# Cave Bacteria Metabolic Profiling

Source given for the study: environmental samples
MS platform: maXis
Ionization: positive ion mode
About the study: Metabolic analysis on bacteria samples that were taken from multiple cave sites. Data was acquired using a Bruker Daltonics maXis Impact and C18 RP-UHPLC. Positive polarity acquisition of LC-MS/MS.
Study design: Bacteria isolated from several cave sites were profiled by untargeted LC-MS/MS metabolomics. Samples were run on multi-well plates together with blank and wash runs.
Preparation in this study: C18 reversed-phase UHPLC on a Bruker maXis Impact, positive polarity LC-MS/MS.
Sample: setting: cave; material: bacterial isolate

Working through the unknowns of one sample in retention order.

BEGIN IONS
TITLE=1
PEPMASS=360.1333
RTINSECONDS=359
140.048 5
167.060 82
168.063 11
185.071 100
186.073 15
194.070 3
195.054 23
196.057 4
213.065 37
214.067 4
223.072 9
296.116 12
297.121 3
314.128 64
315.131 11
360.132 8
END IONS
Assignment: [M+H]+ of C21H17N3O3, probably O=C(NC(Cc1ccccc1)C(=O)O)c1nccc2c1[nH]c1ccccc12.
Assigned peaks: 360.132 C21H18N3O3+ (precursor) | 314.128 C20H16N3O+ loss of CH2O2 | 213.065 C12H9N2O2+ loss of C9H9NO | 195.054 C12H7N2O+ (piece *C(=O)c1nccc2c1[nH]c1ccccc12) | 185.071 C11H9N2O+ loss of C10H9NO2 | 167.060 C11H7N2+ (piece *c1nccc2c1[nH]c1ccccc12) | 140.048 C10H6N+
Candidates for C21H17N3O3 [M+H]+, with the chance of each: O=C(NC(Cc1ccccc1)C(=O)O)c1nccc2c1[nH]c1ccccc12 (73%) | O=C(NC(Cc1ccccc1)C(=O)O)c1cc2c(cn1)[nH]c1ccccc12 (6%) | something else (21%)

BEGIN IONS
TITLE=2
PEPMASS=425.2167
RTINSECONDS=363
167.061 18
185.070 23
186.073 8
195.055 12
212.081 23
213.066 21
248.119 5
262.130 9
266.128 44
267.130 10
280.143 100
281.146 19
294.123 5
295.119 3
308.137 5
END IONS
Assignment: [M+H]+ of C23H28N4O4; a weak lead is CC(C)CC(NC(=O)c1cc2c(cn1)[nH]c1ccccc12)C(=O)NC(C(=O)O)C(C)C or something close to it. Class: Carboxylic acids and derivatives.
Assigned peaks: 308.137 C18H18N3O2+ loss of C5H11NO2 | 294.123 C17H16N3O2+ loss of C6H13NO2 | 280.143 C17H18N3O+ loss of C6H11NO3 | 266.128 C16H16N3O+ loss of C7H13NO3 | 248.119 C16H14N3+ loss of C7H15NO4 | 213.066 C12H9N2O2+ | 212.081 C12H10N3O+ | 195.055 C12H7N2O+ | 185.070 C11H9N2O+ | 167.061 C11H7N2+
Candidates for C23H28N4O4 [M+H]+, with the chance of each: CC(C)CC(NC(=O)c1cc2c(cn1)[nH]c1ccccc12)C(=O)NC(C(=O)O)C(C)C (22%) | CCC(C)C(NC(=O)c1cc2c(cn1)[nH]c1ccccc12)C(=O)NC(C(=O)O)C(C)C (19%) | something else (59%)

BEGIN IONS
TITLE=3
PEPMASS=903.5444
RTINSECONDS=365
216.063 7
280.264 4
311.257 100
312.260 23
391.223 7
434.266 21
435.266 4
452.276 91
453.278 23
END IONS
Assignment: Best ion formula, uncertain: C42H85N2O14P2+.
Assigned peaks: 311.257 C19H35O3+ | 280.264 C18H34NO+ | 216.063 C5H15NO6P+

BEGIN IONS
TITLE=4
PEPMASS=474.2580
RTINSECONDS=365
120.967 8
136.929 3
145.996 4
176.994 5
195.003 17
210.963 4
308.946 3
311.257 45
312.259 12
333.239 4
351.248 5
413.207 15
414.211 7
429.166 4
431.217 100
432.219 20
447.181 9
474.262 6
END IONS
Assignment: A weak lead: LPE 16:1, C21H42NO7P, [M+Na]+.
Assigned peaks: 474.262 C21H42NNaO7P+ (precursor) | 431.217 C19H37NaO7P+ loss of C2H5N | 413.207 C19H35NaO6P+ loss of C2H7NO | 351.248 C19H36NaO4+ loss of C2H6NO3P | 333.239 C19H34NaO3+ loss of C2H8NO4P | 195.003 C3H9NaO6P+ | 145.996 C2H6NNaO3P+ | 120.967 C2H2O4P+

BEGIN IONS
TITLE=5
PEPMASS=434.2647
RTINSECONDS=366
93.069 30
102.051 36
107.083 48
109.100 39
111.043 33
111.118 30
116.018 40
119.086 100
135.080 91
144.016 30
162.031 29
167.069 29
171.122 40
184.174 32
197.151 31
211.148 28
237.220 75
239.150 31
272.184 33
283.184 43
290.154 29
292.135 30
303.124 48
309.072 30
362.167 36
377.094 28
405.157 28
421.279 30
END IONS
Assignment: Best ion formula, uncertain: C21H41NO6P+. Another ion of the same compound would help confirm this.

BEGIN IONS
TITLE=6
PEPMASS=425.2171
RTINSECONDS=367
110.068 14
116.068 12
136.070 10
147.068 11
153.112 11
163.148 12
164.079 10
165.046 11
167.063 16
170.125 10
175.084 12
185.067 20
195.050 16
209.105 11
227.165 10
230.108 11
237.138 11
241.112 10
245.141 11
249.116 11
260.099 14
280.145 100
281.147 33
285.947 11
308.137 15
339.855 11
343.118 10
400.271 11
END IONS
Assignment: C23H29N4O4+; most likely C23H28N4O4 as [M+H]+. No structure assigned. Class: Carboxylic acids and derivatives. A better scan would help confirm this.
Assigned peaks: 308.137 C18H18N3O2+ loss of C5H11NO2 | 280.145 C17H18N3O+ loss of C6H11NO3 | 249.116 C15H13N4+ loss of C8H16O4 | 245.141 C13H17N4O+ loss of C10H12O3 | 237.138 C16H17N2+ loss of C7H12N2O4 | 227.165 C13H23O3+ loss of C10H6N4O | 195.050 C7H7N4O3+ | 185.067 C6H9N4O3+ | 163.148 C12H19+ | 153.112 C7H13N4+ | 136.070 C3H10N3O3+
Candidates for C23H28N4O4 [M+H]+, with the chance of each: CC(C)CC(NC(=O)c1cc2c(cn1)[nH]c1ccccc12)C(=O)NC(C(=O)O)C(C)C (20%) | CCC(C)C(NC(=O)c1cc2c(cn1)[nH]c1ccccc12)C(=O)NC(C(=O)O)C(C)C (17%) | something else (63%)

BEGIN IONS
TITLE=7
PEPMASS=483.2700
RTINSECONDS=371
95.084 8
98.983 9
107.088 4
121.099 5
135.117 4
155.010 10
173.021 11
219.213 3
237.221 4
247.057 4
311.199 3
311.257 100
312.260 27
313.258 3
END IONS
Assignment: A weak lead: LPG 16:1, C22H43O9P, [M+H]+.
Assigned peaks: 311.257 C19H35O3+ loss of C3H9O6P | 237.221 C16H29O+ | 173.021 C3H10O6P+ | 155.010 C3H8O5P+ | 135.117 C10H15+ | 98.983 H4O4P+ | 95.084 C7H11+

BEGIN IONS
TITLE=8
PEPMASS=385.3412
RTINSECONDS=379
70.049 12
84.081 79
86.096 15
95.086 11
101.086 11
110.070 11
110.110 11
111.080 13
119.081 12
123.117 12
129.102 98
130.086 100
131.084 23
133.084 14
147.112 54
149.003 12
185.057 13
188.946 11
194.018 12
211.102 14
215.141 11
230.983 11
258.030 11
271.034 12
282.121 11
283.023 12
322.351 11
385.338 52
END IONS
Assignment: [M+H]+ of C22H44N2O3; a weak lead is Lys-C16:0, CCCCCCCCCCCCCCCC(=O)NC(CCCCN)C(=O)O or something close to it. Class: Carboxylic acids and derivatives.
Assigned peaks: 215.141 C10H19N2O3+ loss of C12H26 | 147.112 C6H15N2O2+ | 131.084 C10H11+ | 130.086 C6H12NO2+ | 129.102 C6H13N2O+ | 123.117 C9H15+ | 119.081 C4H11N2O2+ | 111.080 C7H11O+ | 95.086 C7H11+ | 86.096 C5H12N+ | 84.081 C5H10N+
Candidates for C22H44N2O3 [M+H]+, with the chance of each: 2-amino-6-(hexadecanoylamino)hexanoic acid, CCCCCCCCCCCCCCCC(=O)NCCCCC(N)C(=O)O (20%) | Lys-C16:0, CCCCCCCCCCCCCCCC(=O)NC(CCCCN)C(=O)O (18%) | something else (62%)

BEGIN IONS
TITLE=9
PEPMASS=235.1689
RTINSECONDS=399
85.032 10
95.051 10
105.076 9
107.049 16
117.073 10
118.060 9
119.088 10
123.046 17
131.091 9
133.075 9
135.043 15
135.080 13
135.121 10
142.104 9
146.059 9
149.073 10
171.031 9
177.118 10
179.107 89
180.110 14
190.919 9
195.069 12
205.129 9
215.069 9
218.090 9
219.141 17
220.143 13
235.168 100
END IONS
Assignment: Composition C15H23O2+; not identified further.

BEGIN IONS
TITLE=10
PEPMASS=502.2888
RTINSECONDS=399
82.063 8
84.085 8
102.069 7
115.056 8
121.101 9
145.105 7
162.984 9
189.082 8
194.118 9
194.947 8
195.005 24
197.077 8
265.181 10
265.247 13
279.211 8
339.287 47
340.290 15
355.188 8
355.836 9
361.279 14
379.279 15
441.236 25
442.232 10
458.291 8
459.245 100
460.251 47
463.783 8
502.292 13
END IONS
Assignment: Best ion formula, uncertain: C23H46NNaO7P+. Class: Glycerophospholipids.
Assigned peaks: 502.292 C23H46NNaO7P+ (precursor) | 459.245 C21H41NaO7P+ loss of C2H5N | 442.232 C20H38NNaO6P+ loss of C3H8O | 441.236 C21H39NaO6P+ loss of C2H7NO | 379.279 C21H40NaO4+ loss of C2H6NO3P | 265.247 C16H34NaO+ | 265.181 C16H25O3+ | 197.077 C8H14NaO4+ | 194.118 C11H16NO2+ | 121.101 C9H13+ | 115.056 C9H7+ | 82.063 C3H9NNa+

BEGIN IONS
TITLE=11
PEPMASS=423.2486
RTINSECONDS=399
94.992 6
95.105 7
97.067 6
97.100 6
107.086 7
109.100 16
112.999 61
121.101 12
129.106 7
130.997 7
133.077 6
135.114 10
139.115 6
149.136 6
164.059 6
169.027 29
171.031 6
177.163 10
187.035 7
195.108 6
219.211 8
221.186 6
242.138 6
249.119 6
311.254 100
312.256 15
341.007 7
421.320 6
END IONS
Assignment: C20H40O7P+; most likely C20H39O7P as [M+H]+. No structure assigned. Class: Glycerophospholipids. A better scan would help confirm this.
Assigned peaks: 219.211 C16H27+ | 187.035 C4H12O6P+ | 177.163 C13H21+ | 121.101 C9H13+ | 112.999 CH6O4P+ | 109.100 C8H13+ | 107.086 C8H11+ | 97.100 C7H13+
Candidates for C20H39O7P [M+H]+, with the chance of each: CCCCCCC=CCCCCCCCC(=O)OCC(O)COP(=O)(O)OC (in silico) (15%) | something else (85%)

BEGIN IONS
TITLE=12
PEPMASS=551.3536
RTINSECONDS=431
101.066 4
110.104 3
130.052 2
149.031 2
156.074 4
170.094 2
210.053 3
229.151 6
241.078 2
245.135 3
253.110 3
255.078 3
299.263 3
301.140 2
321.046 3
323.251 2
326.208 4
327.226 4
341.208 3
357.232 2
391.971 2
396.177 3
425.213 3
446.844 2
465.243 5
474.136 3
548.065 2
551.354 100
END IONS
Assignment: Best ion formula, uncertain: C29H52NaO8+. Another ion of the same compound would help confirm this.

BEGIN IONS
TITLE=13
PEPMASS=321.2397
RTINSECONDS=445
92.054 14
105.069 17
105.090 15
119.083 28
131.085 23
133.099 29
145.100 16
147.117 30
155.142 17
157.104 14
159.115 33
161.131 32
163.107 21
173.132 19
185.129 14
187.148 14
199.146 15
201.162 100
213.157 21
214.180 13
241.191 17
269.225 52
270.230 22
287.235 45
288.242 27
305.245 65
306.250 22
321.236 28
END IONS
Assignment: Best ion formula, uncertain: C20H33O3+. A better scan would help confirm this.

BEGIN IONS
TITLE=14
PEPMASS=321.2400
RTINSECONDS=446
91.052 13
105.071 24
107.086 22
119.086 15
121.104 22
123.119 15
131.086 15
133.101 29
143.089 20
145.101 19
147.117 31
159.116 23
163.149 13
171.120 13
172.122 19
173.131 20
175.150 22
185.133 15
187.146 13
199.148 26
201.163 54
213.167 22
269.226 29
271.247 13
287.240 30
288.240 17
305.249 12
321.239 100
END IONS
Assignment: C18H34NaO3+; most likely C18H34O3 as [M+Na]+. No structure assigned. Another ion of the same compound would help confirm this.
Assigned peaks: 321.239 C18H34NaO3+ (precursor) | 175.150 C13H19+ loss of C5H15NaO3 | 163.149 C12H19+ loss of C6H15NaO3 | 147.117 C11H15+ loss of C7H19NaO3 | 145.101 C11H13+ loss of C7H21NaO3 | 133.101 C10H13+ loss of C8H21NaO3 | 131.086 C10H11+ loss of C8H23NaO3 | 123.119 C9H15+ loss of C9H19NaO3 | 119.086 C9H11+ | 107.086 C8H11+ | 105.071 C8H9+

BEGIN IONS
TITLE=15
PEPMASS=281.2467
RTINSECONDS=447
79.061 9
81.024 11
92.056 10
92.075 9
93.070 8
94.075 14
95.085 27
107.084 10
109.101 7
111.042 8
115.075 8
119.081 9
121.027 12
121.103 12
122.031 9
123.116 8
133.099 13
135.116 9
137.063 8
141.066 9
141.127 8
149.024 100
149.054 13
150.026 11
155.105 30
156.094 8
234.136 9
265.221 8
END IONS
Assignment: Best ion formula, uncertain: C18H33O2+. Much of the strong signal is not assigned to this ion.

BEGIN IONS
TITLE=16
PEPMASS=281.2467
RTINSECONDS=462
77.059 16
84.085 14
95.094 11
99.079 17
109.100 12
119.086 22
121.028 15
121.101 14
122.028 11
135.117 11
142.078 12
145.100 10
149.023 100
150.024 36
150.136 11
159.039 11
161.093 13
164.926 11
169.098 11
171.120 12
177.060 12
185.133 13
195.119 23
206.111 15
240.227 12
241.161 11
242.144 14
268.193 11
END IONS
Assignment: Best ion formula, uncertain: C18H33O2+. A better scan would help confirm this. Much of the strong signal is not assigned to this ion.

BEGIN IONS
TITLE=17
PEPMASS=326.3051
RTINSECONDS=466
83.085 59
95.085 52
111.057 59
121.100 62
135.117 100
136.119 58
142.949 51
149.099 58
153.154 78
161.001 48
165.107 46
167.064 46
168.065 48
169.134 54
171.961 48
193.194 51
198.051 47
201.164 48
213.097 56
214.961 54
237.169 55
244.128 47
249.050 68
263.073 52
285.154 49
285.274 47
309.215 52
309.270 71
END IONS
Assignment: Best ion formula, uncertain: C20H40NO2+. Much of the strong signal is not assigned to this ion.

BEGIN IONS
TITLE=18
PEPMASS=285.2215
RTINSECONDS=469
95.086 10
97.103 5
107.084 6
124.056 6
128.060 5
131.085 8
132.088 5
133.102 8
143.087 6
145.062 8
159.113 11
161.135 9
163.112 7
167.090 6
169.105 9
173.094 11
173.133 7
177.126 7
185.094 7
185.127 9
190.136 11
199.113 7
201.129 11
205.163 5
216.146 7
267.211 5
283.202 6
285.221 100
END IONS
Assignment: Best ion formula, uncertain: C20H29O+.

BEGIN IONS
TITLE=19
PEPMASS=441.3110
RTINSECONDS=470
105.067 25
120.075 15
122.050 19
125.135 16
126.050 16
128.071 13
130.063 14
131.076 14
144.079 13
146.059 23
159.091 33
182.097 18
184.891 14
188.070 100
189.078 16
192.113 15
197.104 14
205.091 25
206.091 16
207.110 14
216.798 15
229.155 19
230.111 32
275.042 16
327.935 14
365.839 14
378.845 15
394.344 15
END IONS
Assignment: C27H41N2O3+; most likely C27H40N2O3 as [M+H]+. No structure assigned. Class: Carboxylic acids and derivatives. A better scan would help confirm this.
Assigned peaks: 229.155 C11H21N2O3+ | 188.070 C11H10NO2+ | 182.097 C13H12N+ | 159.091 C10H11N2+ | 146.059 C9H8NO+ | 128.071 C6H10NO2+ | 105.067 C3H9N2O2+
